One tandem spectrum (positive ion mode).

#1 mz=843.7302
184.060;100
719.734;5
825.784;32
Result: Best ion formula, uncertain: C49H100N2O6P+. A better scan would help confirm this. It comes off at 25.4 min.

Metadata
Source: Homo sapiens
Mass spectrometer: LTQ Velos ETD
Preparation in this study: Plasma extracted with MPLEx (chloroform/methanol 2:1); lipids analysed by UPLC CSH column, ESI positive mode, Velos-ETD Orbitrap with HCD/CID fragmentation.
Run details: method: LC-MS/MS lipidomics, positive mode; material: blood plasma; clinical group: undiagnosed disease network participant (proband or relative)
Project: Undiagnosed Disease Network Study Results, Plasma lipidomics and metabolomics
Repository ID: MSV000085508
